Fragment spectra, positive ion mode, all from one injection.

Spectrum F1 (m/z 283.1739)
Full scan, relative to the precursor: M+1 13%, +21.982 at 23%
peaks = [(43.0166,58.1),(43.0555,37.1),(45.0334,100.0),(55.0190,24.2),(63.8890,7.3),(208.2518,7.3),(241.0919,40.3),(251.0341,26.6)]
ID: Ion formula probably C12H27O7+. Retention time: 1650 s. Collision energy 20.

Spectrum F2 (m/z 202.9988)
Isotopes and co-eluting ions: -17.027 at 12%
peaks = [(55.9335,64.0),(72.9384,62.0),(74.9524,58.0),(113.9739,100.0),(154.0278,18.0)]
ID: Reads as inorganic or metal-containing ion. Retention time: 1649 s. Collision energy 20.

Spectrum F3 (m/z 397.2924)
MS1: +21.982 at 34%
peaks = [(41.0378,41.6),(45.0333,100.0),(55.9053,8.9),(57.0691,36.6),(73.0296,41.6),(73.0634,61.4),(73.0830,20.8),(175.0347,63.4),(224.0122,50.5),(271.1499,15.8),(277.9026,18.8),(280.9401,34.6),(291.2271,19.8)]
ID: Low-mass fragments fit 57.0691 C4H9+, 45.0333 C2H5O+, 41.0378 C3H5+. Retention time: 1650 s. Collision energy 20.

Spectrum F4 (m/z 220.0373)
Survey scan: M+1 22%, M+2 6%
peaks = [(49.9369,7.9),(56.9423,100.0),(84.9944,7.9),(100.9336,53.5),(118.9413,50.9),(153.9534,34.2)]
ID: Reads as inorganic or metal-containing ion. Retention time: 1650 s. Collision energy 20.

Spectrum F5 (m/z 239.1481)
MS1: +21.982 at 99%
peaks = [(45.0335,100.0,"C2H5O+"),(46.0439,14.7),(56.9416,10.6),(120.9531,6.3)]
ID: [M+H]+ of C10H22O6; best candidate, uncertain: pentaethylene glycol, OCCOCCOCCOCCOCCO. Likely class: Organooxygen compounds. A better scan would help confirm this. Retention time: 1652 s. Collision energy 20.
Chance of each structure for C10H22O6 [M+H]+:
  61% pentaethylene glycol, OCCOCCOCCOCCOCCO
  39% none of these

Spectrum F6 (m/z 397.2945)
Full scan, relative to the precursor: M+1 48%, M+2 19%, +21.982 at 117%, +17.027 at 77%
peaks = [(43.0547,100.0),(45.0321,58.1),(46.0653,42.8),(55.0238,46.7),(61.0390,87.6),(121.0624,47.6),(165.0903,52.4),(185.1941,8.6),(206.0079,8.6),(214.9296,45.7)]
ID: Formula candidates: C24H37N4O+ (score 0.28, explains 60%). Low-mass fragments fit 46.0653 C2H8N+, 43.0547 C3H7+. Retention time: 1650 s. Collision energy 20.

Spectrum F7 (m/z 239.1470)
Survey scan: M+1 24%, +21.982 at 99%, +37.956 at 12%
peaks = [(44.9155,13.4),(45.0332,100.0,"C2H5O+"),(55.9335,8.8),(120.9780,15.6),(180.9477,14.1),(203.9359,13.8)]
ID: [M+H]+ of C10H22O6; best candidate, uncertain: pentaethylene glycol, OCCOCCOCCOCCOCCO. Likely class: Organooxygen compounds. A better scan would help confirm this. Retention time: 1649 s. Collision energy 20.
Chance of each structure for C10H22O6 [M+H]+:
  61% pentaethylene glycol, OCCOCCOCCOCCOCCO
  39% none of these

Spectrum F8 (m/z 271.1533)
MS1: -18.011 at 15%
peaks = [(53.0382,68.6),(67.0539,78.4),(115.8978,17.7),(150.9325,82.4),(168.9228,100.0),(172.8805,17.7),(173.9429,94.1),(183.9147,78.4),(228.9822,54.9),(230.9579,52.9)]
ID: Low-mass fragments fit 67.0539 C5H7+, 53.0382 C4H5+. Retention time: 1651 s. Collision energy 20.

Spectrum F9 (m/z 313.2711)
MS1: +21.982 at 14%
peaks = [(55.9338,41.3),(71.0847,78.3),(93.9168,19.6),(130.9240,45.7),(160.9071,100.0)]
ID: Ion formula probably C19H37O3+. A better scan would help confirm this. Much of the strong signal is not assigned to this ion. Retention time: 1651 s. Collision energy 20.

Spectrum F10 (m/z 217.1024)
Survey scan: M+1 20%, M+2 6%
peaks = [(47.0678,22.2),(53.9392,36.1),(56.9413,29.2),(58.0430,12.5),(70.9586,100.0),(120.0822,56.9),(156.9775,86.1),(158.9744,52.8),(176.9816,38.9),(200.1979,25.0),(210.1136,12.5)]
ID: Reads as inorganic or metal-containing ion. A better scan would help confirm this. Retention time: 1651 s. Collision energy 20.

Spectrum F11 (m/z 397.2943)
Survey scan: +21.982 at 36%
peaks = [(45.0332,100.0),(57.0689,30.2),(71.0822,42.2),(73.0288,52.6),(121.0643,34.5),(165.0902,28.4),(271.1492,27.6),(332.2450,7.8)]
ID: Low-mass fragments fit 121.0643 C8H9O+, 45.0332 C2H5O+. Retention time: 1649 s. Collision energy 20.

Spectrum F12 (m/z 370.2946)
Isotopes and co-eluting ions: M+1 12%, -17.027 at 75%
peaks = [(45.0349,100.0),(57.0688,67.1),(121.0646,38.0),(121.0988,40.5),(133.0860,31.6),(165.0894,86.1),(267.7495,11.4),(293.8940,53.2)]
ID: Low-mass fragments fit 133.0860 C6H13O3+, 121.0646 C8H9O+. Often a marker: 133.0860 (polyethylene glycol unit); isomers are possible. Retention time: 1649 s. Collision energy 20.

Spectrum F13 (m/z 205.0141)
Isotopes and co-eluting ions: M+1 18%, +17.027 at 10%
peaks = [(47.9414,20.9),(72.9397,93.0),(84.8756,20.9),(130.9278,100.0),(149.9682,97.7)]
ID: Reads as inorganic or metal-containing ion. Retention time: 1650 s. Collision energy 20.

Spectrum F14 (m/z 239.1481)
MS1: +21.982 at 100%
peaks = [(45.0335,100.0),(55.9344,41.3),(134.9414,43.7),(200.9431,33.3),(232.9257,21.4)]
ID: Ion formula C10H23O6+; adduct and structure open. A better scan would help confirm this. Much of the strong signal is not assigned to this ion. Retention time: 1652 s. Collision energy 20.

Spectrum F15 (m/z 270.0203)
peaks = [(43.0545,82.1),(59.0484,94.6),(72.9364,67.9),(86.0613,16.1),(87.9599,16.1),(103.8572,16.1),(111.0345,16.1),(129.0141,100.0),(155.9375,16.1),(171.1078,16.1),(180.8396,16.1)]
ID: Low-mass fragments fit 59.0484 C3H7O+, 43.0545 C3H7+. Retention time: 1649 s. Collision energy 20.

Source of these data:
Source: Homo sapiens
Instrument: Bruker TIMS tof MS
This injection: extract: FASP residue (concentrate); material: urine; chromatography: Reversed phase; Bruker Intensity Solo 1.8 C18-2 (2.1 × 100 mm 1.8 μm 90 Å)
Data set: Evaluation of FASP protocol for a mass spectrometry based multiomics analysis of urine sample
